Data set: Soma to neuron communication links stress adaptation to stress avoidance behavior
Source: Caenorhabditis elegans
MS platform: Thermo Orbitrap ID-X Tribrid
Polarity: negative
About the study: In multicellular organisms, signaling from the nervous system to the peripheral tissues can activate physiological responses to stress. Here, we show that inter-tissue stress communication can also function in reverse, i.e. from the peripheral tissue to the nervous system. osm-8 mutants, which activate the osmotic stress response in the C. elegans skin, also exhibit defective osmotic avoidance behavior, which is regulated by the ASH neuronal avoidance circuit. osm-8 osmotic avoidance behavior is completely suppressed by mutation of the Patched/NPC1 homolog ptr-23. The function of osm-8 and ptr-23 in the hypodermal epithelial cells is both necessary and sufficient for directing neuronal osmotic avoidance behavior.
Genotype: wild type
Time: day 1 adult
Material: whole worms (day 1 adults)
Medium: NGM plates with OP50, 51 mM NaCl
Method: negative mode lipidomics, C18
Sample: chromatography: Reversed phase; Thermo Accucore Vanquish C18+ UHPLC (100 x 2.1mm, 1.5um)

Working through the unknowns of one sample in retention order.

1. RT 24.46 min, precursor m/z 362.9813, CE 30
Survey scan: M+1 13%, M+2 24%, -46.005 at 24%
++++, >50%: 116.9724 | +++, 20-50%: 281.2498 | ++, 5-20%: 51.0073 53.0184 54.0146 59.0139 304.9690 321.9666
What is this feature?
Likely salt cluster ion: C8H12O8ClNa4-. (p = 0.97)

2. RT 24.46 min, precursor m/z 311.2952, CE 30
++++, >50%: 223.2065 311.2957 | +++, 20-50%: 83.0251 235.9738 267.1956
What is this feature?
Ion C20H39O2-, likely [M-H]- of C20H40O2; structure open. The spectrum may be mixed.

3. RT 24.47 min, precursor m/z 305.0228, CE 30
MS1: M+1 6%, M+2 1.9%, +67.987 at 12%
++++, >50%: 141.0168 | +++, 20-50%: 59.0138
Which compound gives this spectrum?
Likely salt cluster ion: C8H12O8Na3-. (p = 0.97)

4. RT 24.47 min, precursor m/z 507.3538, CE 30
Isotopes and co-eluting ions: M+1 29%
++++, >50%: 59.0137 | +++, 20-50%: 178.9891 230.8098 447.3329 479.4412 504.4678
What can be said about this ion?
Neutral losses: C2H4O2 to 447.3329. Candidate ion formulas, none certain: C26H51O9-, score 0.21. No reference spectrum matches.

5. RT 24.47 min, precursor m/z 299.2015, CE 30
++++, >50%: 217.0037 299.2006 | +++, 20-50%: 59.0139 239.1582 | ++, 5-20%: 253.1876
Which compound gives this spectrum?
Best ion formula, uncertain: C20H27O2-. A better scan would help confirm this. The spectrum may be mixed.

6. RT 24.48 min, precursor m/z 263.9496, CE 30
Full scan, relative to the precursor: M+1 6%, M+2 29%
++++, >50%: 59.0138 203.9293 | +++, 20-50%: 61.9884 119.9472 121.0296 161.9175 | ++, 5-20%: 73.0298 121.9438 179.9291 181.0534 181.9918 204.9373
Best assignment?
Neutral losses: C2H4O2 to 203.9293. Candidate ion formulas, none certain: C3H8NO7P2S-, score 0.11. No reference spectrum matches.

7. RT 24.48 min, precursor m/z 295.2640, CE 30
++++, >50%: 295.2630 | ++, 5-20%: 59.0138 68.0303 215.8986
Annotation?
Best ion formula, uncertain: C19H35O2-. A better scan would help confirm this. The spectrum may be mixed.

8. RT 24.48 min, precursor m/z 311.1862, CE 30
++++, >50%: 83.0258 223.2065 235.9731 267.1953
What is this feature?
Ion C17H27O5-, likely [M-H]- of C17H28O5; structure open. The spectrum may be mixed.

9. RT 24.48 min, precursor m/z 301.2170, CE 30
++++, >50%: 121.0292 [C7H5O2-] | ++, 5-20%: 59.0140 [C2H3O2-] 72.1027 192.1042 202.9251 301.2149 [C20H29O2- (precursor)]
What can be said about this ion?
Ion C20H29O2-, likely [M-H]- of C20H30O2; structure open. (p = 0.70) The spectrum may be mixed.

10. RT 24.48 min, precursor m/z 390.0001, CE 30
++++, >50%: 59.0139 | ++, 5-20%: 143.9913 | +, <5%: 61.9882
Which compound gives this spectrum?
Likely salt cluster ion: C8H12NO11Na4-. (p = 0.97) The spectrum may be mixed.

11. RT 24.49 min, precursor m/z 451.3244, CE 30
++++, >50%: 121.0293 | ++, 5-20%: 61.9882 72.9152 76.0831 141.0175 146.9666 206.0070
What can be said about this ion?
Candidate ion formulas, none certain: C27H47O3S-, score 0.13. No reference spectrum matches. The spectrum may be mixed.

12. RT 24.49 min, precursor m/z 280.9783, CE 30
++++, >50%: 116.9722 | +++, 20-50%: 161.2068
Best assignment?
Likely salt cluster ion: C6H9O6ClNa3-. A better scan would help confirm this. (p = 0.93) The spectrum may be mixed.

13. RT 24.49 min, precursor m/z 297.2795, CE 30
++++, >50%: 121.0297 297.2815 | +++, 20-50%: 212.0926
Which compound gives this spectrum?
Best ion formula, uncertain: C19H37O2-. The spectrum may be mixed.

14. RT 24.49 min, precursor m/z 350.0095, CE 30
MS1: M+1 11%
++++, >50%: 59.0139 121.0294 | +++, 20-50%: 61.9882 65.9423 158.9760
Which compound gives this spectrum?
Candidate ion formulas, none certain: C13H10N3O5P2-, score 0.14. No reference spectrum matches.

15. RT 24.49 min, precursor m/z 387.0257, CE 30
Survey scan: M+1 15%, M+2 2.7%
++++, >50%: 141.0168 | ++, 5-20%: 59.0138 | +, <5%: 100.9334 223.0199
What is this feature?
Likely salt cluster ion: C10H15O10Na4-. (p = 0.89)

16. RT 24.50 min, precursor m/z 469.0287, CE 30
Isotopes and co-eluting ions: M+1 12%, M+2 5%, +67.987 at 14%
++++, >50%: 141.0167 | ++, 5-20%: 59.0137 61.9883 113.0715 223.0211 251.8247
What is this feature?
Likely salt cluster ion: C12H18O12Na5-. (p = 0.92)
